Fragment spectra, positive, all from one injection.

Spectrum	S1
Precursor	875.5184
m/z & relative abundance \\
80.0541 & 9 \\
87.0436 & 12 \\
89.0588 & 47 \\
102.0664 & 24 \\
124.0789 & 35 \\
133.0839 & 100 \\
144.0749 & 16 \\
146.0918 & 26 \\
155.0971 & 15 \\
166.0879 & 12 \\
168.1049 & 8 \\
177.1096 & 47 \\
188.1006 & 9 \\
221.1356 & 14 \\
Small ions: 144.0749 C5H10N3O2+, 89.0588 C4H9O2+, 87.0436 C4H7O2+. Possible markers: 89.0588 (polyethylene glycol unit). RT = 4.8 min

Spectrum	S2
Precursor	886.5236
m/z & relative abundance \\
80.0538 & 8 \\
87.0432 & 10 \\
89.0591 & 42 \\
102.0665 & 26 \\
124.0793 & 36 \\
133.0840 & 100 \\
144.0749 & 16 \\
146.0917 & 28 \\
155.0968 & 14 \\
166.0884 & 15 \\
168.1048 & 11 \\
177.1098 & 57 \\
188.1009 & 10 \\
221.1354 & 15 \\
Small ions: 144.0749 C5H10N3O2+, 89.0591 C4H9O2+, 87.0432 C4H7O2+. Possible markers: 89.0591 (polyethylene glycol unit). RT = 4.8 min

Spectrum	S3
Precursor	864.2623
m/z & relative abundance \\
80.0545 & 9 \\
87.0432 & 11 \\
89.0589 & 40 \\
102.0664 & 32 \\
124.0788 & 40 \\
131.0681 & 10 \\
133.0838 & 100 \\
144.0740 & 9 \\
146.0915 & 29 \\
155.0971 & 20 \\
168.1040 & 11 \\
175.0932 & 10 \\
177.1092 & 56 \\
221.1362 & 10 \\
Small ions: 89.0589 C4H9O2+, 87.0432 C4H7O2+. Possible markers: 89.0589 (polyethylene glycol unit). RT = 4.8 min

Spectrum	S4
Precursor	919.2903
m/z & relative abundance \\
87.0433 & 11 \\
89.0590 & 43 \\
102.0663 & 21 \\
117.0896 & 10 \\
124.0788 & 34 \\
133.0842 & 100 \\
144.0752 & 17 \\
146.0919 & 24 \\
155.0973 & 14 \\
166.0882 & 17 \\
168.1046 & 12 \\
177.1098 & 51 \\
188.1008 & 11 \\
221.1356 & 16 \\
Small ions: 89.0590 C4H9O2+, 87.0433 C4H7O2+. Possible markers: 89.0590 (polyethylene glycol unit). RT = 4.8 min

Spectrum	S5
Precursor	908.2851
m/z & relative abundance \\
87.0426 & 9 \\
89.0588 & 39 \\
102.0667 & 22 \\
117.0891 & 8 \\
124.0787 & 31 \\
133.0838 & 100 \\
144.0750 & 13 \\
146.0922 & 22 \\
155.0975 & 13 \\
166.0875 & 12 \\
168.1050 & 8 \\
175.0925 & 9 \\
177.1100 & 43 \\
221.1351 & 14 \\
Small ions: 89.0588 C4H9O2+, 87.0426 C4H7O2+. Possible markers: 89.0588 (polyethylene glycol unit). RT = 4.9 min

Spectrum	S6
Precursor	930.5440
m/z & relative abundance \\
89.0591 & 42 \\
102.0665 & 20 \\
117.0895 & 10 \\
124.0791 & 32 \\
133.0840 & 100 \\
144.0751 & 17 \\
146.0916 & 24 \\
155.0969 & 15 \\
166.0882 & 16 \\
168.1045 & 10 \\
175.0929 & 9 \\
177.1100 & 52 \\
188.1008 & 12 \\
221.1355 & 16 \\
Small ions: 89.0591 C4H9O2+. Possible markers: 89.0591 (polyethylene glycol unit). RT = 4.9 min

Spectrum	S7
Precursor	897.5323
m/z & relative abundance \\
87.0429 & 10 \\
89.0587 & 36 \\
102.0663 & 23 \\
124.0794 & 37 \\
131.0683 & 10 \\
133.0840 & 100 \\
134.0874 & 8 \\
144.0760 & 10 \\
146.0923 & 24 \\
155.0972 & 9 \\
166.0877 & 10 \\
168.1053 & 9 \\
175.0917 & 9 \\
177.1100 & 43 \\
Small ions: 89.0587 C4H9O2+, 87.0429 C4H7O2+. Possible markers: 89.0587 (polyethylene glycol unit). RT = 4.9 min

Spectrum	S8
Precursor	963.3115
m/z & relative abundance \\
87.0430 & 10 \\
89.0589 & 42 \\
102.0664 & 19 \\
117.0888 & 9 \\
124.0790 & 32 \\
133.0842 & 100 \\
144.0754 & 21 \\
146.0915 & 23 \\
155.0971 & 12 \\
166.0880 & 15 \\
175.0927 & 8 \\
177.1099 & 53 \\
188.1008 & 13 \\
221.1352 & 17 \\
Small ions: 89.0589 C4H9O2+, 87.0430 C4H7O2+. Possible markers: 89.0589 (polyethylene glycol unit). RT = 4.9 min

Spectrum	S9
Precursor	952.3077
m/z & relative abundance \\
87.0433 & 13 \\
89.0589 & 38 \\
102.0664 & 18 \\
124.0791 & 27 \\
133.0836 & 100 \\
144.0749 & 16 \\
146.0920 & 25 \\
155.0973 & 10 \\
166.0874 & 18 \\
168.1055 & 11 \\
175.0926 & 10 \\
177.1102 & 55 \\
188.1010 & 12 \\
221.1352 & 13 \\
Small ions: 144.0749 C5H10N3O2+, 89.0589 C4H9O2+, 87.0433 C4H7O2+. Possible markers: 89.0589 (polyethylene glycol unit). RT = 4.9 min

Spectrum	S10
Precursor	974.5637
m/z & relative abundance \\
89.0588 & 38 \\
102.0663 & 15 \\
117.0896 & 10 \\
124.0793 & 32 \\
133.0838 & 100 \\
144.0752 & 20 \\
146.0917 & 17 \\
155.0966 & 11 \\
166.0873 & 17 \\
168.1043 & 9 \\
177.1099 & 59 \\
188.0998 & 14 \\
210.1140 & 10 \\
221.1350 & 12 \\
Small ions: 89.0588 C4H9O2+. Possible markers: 89.0588 (polyethylene glycol unit). RT = 4.9 min

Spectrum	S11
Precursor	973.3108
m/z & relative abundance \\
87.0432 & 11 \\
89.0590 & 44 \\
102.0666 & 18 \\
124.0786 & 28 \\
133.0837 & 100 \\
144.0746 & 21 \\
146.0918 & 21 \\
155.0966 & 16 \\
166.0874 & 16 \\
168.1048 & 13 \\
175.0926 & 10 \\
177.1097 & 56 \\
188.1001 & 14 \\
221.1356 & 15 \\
Small ions: 144.0746 C5H10N3O2+, 89.0590 C4H9O2+, 87.0432 C4H7O2+. Possible markers: 89.0590 (polyethylene glycol unit). RT = 4.9 min

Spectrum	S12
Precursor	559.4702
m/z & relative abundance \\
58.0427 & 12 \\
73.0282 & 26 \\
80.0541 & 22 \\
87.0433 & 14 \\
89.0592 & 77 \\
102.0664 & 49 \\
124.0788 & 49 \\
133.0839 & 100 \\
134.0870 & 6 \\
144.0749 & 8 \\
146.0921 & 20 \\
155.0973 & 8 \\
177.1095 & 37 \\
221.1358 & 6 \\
Ion formula probably C36H63O4+. This spectrum alone may not be enough to confirm it. (p = 0.57). RT = 4.9 min.
Fragment ions: 73.0282 = C3H5O2+; 87.0433 = C4H7O2+

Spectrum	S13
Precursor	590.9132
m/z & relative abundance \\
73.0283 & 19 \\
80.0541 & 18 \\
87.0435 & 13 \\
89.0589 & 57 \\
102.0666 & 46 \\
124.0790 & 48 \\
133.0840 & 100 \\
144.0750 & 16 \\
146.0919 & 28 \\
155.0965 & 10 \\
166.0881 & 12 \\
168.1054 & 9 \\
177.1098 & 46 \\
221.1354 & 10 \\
Small ions: 89.0589 C4H9O2+, 87.0435 C4H7O2+, 73.0283 C3H5O2+. Possible markers: 89.0589 (polyethylene glycol unit). RT = 4.9 min

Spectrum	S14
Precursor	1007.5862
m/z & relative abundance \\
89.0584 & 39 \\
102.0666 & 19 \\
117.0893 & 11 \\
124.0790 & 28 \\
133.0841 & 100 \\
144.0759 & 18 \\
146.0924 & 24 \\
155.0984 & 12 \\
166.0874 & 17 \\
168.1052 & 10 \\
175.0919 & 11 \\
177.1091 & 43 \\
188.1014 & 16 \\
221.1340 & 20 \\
Small ions: 89.0584 C4H9O2+. Possible markers: 89.0584 (polyethylene glycol unit). RT = 4.9 min

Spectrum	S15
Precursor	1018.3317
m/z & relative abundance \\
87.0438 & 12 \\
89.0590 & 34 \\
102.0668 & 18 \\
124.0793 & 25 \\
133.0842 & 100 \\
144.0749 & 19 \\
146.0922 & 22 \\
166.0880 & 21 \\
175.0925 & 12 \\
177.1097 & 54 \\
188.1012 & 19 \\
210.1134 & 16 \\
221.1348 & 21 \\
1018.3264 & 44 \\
Small ions: 144.0749 C5H10N3O2+, 89.0590 C4H9O2+, 87.0438 C4H7O2+. Possible markers: 89.0590 (polyethylene glycol unit). RT = 4.9 min

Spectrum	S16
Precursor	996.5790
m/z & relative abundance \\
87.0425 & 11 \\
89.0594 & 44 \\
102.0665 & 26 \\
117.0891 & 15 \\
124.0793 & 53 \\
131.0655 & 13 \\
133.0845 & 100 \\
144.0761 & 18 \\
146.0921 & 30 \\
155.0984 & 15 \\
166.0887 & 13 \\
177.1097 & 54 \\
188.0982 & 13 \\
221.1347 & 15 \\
Small ions: 89.0594 C4H9O2+, 87.0425 C4H7O2+. Possible markers: 89.0594 (polyethylene glycol unit). RT = 4.9 min

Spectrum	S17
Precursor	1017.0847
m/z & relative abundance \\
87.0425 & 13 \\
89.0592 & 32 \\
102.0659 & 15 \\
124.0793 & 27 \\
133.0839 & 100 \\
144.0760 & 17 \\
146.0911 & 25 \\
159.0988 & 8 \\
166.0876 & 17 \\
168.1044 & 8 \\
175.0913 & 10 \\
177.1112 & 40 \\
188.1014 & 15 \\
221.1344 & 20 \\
Small ions: 89.0592 C4H9O2+, 87.0425 C4H7O2+. Possible markers: 89.0592 (polyethylene glycol unit). RT = 4.9 min

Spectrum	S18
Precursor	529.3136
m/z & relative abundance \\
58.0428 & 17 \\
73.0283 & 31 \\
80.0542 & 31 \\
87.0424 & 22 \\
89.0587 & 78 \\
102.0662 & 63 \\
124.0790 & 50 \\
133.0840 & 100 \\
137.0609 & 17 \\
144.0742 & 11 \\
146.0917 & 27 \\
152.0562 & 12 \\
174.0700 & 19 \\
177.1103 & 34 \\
Small ions: 89.0587 C4H9O2+, 87.0424 C4H7O2+, 73.0283 C3H5O2+. Possible markers: 89.0587 (polyethylene glycol unit). RT = 4.9 min

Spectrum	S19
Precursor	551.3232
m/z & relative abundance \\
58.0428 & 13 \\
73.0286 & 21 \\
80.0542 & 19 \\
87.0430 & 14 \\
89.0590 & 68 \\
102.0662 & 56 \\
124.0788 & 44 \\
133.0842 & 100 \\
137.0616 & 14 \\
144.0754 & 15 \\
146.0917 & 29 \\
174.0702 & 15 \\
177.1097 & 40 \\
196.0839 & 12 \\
Small ions: 89.0590 C4H9O2+, 87.0430 C4H7O2+, 73.0286 C3H5O2+. Possible markers: 89.0590 (polyethylene glycol unit). RT = 4.9 min

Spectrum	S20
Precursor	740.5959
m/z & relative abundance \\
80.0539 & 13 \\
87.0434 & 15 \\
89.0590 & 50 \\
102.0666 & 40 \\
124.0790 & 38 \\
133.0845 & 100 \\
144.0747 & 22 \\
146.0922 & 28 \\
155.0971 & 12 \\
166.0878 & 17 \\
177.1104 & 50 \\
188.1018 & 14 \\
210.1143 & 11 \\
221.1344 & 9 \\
Small ions: 144.0747 C5H10N3O2+, 89.0590 C4H9O2+, 87.0434 C4H7O2+. Possible markers: 89.0590 (polyethylene glycol unit). RT = 5.0 min

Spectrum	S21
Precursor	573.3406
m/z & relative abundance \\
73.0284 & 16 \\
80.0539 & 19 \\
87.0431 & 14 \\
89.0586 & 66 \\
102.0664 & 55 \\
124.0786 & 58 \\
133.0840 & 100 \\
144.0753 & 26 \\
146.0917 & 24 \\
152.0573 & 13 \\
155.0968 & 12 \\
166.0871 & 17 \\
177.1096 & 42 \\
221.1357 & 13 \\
Small ions: 89.0586 C4H9O2+, 87.0431 C4H7O2+, 73.0284 C3H5O2+. Possible markers: 89.0586 (polyethylene glycol unit). RT = 5.0 min

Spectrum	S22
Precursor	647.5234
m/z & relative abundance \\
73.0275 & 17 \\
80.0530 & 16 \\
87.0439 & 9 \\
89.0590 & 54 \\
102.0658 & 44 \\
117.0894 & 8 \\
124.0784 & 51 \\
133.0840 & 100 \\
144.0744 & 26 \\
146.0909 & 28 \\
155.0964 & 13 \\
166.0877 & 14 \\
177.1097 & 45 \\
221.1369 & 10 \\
Small ions: 89.0590 C4H9O2+, 87.0439 C4H7O2+, 73.0275 C3H5O2+. Possible markers: 89.0590 (polyethylene glycol unit). RT = 5.0 min

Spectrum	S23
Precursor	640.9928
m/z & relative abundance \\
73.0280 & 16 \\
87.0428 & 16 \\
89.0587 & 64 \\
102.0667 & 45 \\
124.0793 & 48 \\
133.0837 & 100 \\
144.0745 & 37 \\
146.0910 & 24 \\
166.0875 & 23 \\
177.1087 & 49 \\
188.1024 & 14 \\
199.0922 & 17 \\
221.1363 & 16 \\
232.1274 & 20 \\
Small ions: 89.0587 C4H9O2+, 87.0428 C4H7O2+, 73.0280 C3H5O2+. Possible markers: 89.0587 (polyethylene glycol unit). RT = 5.0 min

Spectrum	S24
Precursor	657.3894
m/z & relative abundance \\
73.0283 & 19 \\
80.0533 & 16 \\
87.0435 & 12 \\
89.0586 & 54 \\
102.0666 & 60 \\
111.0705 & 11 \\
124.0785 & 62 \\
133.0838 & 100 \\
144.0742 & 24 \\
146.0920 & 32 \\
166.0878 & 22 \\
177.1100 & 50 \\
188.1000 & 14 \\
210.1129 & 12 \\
Small ions: 89.0586 C4H9O2+, 87.0435 C4H7O2+, 73.0283 C3H5O2+. Possible markers: 89.0586 (polyethylene glycol unit). RT = 5.0 min

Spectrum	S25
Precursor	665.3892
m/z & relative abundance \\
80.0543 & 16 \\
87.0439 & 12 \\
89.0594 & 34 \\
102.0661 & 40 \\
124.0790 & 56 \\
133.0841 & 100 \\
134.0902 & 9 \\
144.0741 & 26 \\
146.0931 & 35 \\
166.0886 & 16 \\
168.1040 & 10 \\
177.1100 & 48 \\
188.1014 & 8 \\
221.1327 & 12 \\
Small ions: 89.0594 C4H9O2+, 87.0439 C4H7O2+. Possible markers: 89.0594 (polyethylene glycol unit). RT = 5.1 min

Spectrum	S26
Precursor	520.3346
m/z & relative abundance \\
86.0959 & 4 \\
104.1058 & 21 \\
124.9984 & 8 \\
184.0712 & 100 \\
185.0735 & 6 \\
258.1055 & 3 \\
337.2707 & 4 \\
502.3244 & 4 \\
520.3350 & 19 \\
Tentatively the lipid LPC 18:2 (C26H50NO7P, [M+H]+). (p = 0.67). RT = 6.0 min.
Fragment ions: 104.1058 = C5H14NO+; 124.9984 = C2H6O4P+; 184.0712 = C5H15NO4P+; 520.3350 = precursor

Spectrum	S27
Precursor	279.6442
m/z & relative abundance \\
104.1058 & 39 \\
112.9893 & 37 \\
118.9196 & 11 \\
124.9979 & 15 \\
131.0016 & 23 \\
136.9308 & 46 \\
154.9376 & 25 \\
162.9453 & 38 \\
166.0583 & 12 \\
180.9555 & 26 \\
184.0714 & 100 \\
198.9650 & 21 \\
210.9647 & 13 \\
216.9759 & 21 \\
Unknown. RT = 6.1 min

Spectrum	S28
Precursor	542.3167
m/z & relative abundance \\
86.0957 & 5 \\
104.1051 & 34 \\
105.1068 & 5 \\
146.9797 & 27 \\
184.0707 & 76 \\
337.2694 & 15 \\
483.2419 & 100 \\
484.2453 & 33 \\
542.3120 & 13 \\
Tentatively the lipid LPC 18:2 (C26H50NO7P, [M+Na]+). (p = 0.69). RT = 6.1 min.
Fragment ions: 86.0957 = C5H12N+; 104.1051 = C5H14NO+; 483.2419 = C23H41NaO7P+ (C3H9N lost)

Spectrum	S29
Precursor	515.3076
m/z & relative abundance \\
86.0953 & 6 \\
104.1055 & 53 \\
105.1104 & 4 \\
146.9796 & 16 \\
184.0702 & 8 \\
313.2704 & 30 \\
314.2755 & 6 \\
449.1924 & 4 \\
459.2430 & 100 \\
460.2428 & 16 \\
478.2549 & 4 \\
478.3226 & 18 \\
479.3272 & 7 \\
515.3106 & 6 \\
Neutral losses: C4H8 to 459.2430. Small ions: 104.1055 C5H14NO+, 86.0953 C5H12N+. Possible markers: 104.1055 (choline). RT = 6.2 min

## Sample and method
Species: Homo sapiens
Mass spectrometer: impact
Sample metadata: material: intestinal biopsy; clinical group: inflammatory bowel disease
Keywords: IBD, Biopsy, GNPS, metabolomics
